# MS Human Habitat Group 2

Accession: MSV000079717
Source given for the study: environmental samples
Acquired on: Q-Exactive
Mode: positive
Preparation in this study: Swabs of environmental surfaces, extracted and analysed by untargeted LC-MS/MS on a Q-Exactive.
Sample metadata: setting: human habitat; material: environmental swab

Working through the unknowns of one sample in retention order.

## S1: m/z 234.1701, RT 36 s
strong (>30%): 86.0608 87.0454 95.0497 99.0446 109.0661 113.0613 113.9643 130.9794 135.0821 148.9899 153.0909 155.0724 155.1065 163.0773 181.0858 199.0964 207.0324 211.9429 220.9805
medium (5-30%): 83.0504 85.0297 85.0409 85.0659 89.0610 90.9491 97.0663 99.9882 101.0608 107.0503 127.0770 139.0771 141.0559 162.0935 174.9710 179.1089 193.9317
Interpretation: Tentative composition C11H24NO4+. Much of the strong signal is not assigned to this ion.

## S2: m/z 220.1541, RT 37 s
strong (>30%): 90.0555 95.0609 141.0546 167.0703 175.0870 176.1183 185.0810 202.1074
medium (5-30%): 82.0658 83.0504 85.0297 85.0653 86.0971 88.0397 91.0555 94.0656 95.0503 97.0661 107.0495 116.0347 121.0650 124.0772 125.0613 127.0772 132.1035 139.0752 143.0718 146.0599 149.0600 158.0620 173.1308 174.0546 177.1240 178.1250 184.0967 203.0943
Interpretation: Ion formula C10H22NO4+; adduct and structure open. Another ion of the same compound would help confirm this. Much of the strong signal is not assigned to this ion.

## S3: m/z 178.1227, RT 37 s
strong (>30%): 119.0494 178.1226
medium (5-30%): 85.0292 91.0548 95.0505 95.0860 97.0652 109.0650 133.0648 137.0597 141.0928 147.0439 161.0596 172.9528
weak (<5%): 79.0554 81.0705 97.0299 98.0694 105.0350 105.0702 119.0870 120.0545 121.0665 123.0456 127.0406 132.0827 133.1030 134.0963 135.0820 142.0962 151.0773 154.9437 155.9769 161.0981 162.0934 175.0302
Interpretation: Tentative composition C11H16NO+.
Fragment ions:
81.0705 C6H9+ loss of C5H7NO
91.0548 C7H7+ loss of C4H9NO
95.0860 C7H11+ loss of C4H5NO
97.0652 C6H9O+ loss of C5H7N
105.0702 C8H9+ loss of C3H7NO
109.0650 C7H9O+ loss of C4H7N
119.0494 C8H7O+ loss of C3H9N
133.0648 C9H9O+ loss of C2H7N
134.0963 C9H12N+ loss of C2H4O
178.1226 C11H16NO+ precursor

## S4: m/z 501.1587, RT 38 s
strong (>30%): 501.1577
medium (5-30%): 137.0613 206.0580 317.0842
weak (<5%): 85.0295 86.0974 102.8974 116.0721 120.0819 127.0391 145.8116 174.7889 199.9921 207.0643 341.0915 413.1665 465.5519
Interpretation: Likely formula C20H30O13 ([M+Na]+, ion C20H30NaO13+). Class: Organooxygen compounds. This scan alone may not settle the call.
Fragment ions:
127.0391 C6H7O3+
206.0580 C11H10O4+•
317.0842 C11H18NaO9+ loss of C9H12O4
413.1665 C16H29O12+ loss of C4HNaO
501.1577 C20H30NaO13+ precursor

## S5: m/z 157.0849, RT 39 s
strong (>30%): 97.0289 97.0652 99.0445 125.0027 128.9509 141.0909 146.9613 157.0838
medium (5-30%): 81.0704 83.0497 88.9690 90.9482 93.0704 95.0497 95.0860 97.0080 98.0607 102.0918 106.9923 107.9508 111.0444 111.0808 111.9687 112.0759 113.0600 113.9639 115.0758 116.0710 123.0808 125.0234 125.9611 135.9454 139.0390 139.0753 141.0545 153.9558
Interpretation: Tentative composition C8H13O3+. This scan alone may not settle the call.
Fragment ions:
81.0704 C6H9+ loss of C2H4O3
83.0497 C5H7O+ loss of C3H6O2
93.0704 C7H9+ loss of CH2O2 + H2O
95.0497 C6H7O+ loss of C2H6O2
95.0860 C7H11+ loss of CH2O3
97.0289 C5H5O2+ loss of C3H8O
97.0652 C6H9O+ loss of C2H4O2
99.0445 C5H7O2+ loss of C3H6O
111.0444 C6H7O2+ loss of C2H6O
111.0808 C7H11O+ loss of CH2O2
113.0600 C6H9O2+ loss of C2H4O
115.0758 C6H11O2+ loss of C2H2O
139.0753 C8H11O2+ loss of H2O
141.0545 C7H9O3+ loss of CH4

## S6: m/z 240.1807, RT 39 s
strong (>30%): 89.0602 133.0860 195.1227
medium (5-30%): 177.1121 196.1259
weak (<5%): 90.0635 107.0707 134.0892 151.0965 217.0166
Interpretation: Likely 3,6,9,12-Tetraoxatetradecan-1-ol, CCOCCOCCOCCOCCO (C10H22O5, [M+NH4]+). Class: Organooxygen compounds.
Possible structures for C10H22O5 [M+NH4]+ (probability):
3,6,9,12-Tetraoxatetradecan-1-ol, CCOCCOCCOCCOCCO (73%)
not listed (27%)
Fragment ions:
89.0602 C4H9O2+ loss of C6H17NO3
107.0707 C4H11O3+ from *OCCOCCO
151.0965 C6H15O4+ from *OCCOCCOCCO
177.1121 C8H17O4+ loss of C2H9NO
195.1227 C8H19O5+ loss of C2H7N

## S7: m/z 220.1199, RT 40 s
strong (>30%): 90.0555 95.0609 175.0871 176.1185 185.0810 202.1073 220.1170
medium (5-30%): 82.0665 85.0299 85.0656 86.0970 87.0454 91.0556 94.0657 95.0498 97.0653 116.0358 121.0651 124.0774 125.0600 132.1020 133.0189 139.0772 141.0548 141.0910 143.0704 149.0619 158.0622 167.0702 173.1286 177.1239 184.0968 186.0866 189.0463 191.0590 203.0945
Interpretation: Precursor loses NH3 to 203.0945. Fragments with one fitting formula: 143.0704 C7H11O3+, 141.0910 C8H13O2+, 132.1020 C6H14NO2+, 97.0653 C6H9O+, 95.0609 C5H7N2+, 90.0555 C3H8NO2+, 86.0970 C5H12N+, 85.0656 C5H9O+.

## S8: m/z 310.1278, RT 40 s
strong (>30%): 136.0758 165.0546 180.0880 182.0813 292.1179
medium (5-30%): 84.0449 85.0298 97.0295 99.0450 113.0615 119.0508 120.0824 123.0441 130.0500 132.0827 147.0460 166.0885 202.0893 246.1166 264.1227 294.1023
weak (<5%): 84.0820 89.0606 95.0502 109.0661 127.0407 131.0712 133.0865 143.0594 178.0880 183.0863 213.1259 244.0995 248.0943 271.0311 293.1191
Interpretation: Likely formula C15H19NO6 ([M+H]+, ion C15H20NO6+). Class: Carboxylic acids and derivatives.
Possible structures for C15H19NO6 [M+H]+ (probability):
O=C(O)CCCCC(=O)NC(Cc1ccc(O)cc1)C(=O)O (in silico) (6%)
CC(CC(=O)O)CC(=O)NC(Cc1ccc(O)cc1)C(=O)O (in silico) (4%)
not listed (90%)
Fragment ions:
84.0449 C4H6NO+
97.0295 C5H5O2+
99.0450 C5H7O2+
123.0441 C7H7O2+ loss of C8H13NO4
130.0500 C5H8NO3+ loss of C10H12O3
136.0758 C8H10NO+ loss of C7H10O5
165.0546 C9H9O3+ loss of C6H11NO3
182.0813 C9H12NO3+ loss of C6H8O3
264.1227 C14H18NO4+ loss of CH2O2
292.1179 C15H18NO5+ loss of H2O

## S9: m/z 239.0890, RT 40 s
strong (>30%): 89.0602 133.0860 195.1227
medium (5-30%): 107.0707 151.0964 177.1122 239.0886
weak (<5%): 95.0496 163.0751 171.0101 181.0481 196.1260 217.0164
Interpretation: Tentative composition C10H16NaO5+. Another ion of the same compound would help confirm this. Much of the strong signal is not assigned to this ion.

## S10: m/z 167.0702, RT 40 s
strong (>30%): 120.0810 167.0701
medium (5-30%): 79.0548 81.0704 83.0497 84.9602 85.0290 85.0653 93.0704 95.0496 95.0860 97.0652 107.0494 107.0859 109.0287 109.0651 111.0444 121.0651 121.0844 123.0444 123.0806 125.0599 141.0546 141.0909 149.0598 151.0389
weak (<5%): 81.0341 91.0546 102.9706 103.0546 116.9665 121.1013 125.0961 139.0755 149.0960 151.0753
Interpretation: Precursor loses C2H2O to 125.0599, CO2 to 123.0806, CH2O2 to 121.0651, C3H2O3 to 81.0704. Fragments with one fitting formula: 141.0546 C7H9O3+, 125.0599 C7H9O2+, 123.0806 C8H11O+, 123.0444 C7H7O2+, 121.0651 C8H9O+, 111.0444 C6H7O2+, 109.0651 C7H9O+, 109.0287 C6H5O2+, 107.0859 C8H11+, 107.0494 C7H7O+, 103.0546 C8H7+, 97.0652 C6H9O+, 95.0860 C7H11+, 95.0496 C6H7O+, 93.0704 C7H9+, 91.0546 C7H7+, 85.0653 C5H9O+, 85.0290 C4H5O2+, 83.0497 C5H7O+, 81.0704 C6H9+, 79.0548 C6H7+.

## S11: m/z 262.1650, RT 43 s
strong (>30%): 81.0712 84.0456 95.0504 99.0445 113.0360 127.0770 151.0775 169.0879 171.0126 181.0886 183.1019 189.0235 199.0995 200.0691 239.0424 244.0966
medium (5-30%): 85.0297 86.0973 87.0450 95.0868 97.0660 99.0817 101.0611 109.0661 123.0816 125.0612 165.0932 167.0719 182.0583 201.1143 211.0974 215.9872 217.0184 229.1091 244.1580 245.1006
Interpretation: Tentative composition C12H24NO5+. This scan alone may not settle the call.

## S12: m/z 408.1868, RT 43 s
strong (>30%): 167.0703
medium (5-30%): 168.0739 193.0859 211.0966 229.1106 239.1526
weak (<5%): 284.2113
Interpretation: [M+NH4]+ of C17H26O10; a weak lead is COc1cc(CC(O)CO)cc(OC)c1OC1OC(CO)C(O)C(O)C1O or something close to it.
Possible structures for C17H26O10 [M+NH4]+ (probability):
COc1cc(CC(O)CO)cc(OC)c1OC1OC(CO)C(O)C(O)C1O (53%)
Todatriol glucoside, COc1cc(CC(O)COC2OC(CO)C(O)C(O)C2O)cc(O)c1OC (10%)
COc1cc(CC(O)COC2OC(CO)C(O)C(O)C2O)cc(OC)c1O (6%)
not listed (31%)
Fragment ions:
167.0703 C9H11O3+
193.0859 C11H13O3+
211.0966 C11H15O4+ loss of C6H15NO6

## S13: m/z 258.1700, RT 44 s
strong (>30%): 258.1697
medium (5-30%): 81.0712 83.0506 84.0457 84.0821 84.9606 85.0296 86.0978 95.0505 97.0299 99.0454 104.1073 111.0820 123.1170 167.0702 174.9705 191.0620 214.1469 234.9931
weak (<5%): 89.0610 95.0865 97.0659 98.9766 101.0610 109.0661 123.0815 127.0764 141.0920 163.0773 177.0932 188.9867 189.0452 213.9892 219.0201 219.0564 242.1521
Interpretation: Tentative composition C13H24NO4+.

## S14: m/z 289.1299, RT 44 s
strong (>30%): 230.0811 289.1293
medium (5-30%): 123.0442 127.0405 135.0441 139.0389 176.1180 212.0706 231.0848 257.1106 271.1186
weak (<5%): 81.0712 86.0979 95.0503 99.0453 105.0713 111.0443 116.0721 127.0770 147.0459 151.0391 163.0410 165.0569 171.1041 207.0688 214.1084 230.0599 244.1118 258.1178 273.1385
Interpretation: Likely formula C14H16N4O3 ([M+H]+, ion C14H17N4O3+).
Fragment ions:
111.0443 C6H7O2+ loss of C8H10N4O
123.0442 C7H7O2+ loss of C7H10N4O
135.0441 C8H7O2+ loss of C6H10N4O
139.0389 C7H7O3+ loss of C7H10N4
151.0391 C8H7O3+ loss of C6H10N4
176.1180 C10H14N3+ loss of C4H3NO3
212.0706 C13H10NO2+ loss of CH7N3O
230.0811 C13H12NO3+ loss of CH5N3
271.1186 C14H15N4O2+ loss of H2O
289.1293 C14H17N4O3+ precursor

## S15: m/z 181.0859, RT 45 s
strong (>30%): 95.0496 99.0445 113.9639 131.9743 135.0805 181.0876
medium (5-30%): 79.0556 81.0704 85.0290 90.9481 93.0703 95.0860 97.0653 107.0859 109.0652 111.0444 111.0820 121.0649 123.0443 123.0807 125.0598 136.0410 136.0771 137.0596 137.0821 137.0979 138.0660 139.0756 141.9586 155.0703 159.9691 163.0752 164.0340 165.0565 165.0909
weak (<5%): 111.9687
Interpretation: Tentative composition C10H13O3+.
Fragment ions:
81.0704 C6H9+ loss of C4H4O3
85.0290 C4H5O2+ loss of C6H8O
93.0703 C7H9+ loss of C3H4O3
95.0496 C6H7O+ loss of C4H6O2
95.0860 C7H11+ loss of C3H2O3
97.0653 C6H9O+ loss of C4H4O2
99.0445 C5H7O2+ loss of C5H6O
107.0859 C8H11+ loss of C2H2O3
109.0652 C7H9O+ loss of C3H4O2
111.0444 C6H7O2+ loss of C4H6O
121.0649 C8H9O+ loss of C2H4O2
123.0443 C7H7O2+ loss of C3H6O
123.0807 C8H11O+ loss of C2H2O2
125.0598 C7H9O2+ loss of C3H4O
135.0805 C9H11O+ loss of CH2O2
137.0596 C8H9O2+ loss of C2H4O
139.0756 C8H11O2+ loss of C2H2O
155.0703 C8H11O3+ loss of C2H2
163.0752 C10H11O2+ loss of H2O
181.0876 C10H13O3+ precursor

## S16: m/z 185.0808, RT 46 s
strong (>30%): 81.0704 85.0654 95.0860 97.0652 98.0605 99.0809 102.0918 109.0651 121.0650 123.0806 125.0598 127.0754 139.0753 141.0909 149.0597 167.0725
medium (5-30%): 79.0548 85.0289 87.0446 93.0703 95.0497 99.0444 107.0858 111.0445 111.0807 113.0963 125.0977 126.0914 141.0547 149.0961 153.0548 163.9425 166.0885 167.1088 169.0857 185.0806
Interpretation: Likely formula C9H12O4 ([M+H]+, ion C9H13O4+).
Possible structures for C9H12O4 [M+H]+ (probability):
Vanylglycol, COc1cc(C(O)CO)ccc1O (16%)
not listed (84%)
Fragment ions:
79.0548 C6H7+ loss of C3H6O4
81.0704 C6H9+ loss of C3H4O4
85.0289 C4H5O2+ loss of C5H8O2
85.0654 C5H9O+ loss of C4H4O3
87.0446 C4H7O2+ loss of C5H6O2
93.0703 C7H9+ loss of C2H4O4
95.0497 C6H7O+ loss of C3H6O3
95.0860 C7H11+ loss of C2H2O4
97.0652 C6H9O+ loss of C3H4O3
99.0444 C5H7O2+ loss of C4H6O2
99.0809 C6H11O+ loss of C3H2O3
107.0858 C8H11+ loss of CH2O4
109.0651 C7H9O+ loss of C2H4O3
111.0445 C6H7O2+ loss of C3H6O2
111.0807 C7H11O+ loss of C2H2O3
113.0963 C7H13O+ loss of C2O3
121.0650 C8H9O+ loss of CH2O2 + H2O
123.0806 C8H11O+ loss of CH2O3
125.0598 C7H9O2+ loss of C2H4O2
127.0754 C7H11O2+ loss of C2H2O2
139.0753 C8H11O2+ loss of CH2O2
141.0547 C7H9O3+ loss of C2H4O
141.0909 C8H13O2+ loss of CO2
149.0597 C9H9O2+ loss of 2 H2O
153.0548 C8H9O3+ loss of CH4O
185.0806 C9H13O4+ precursor
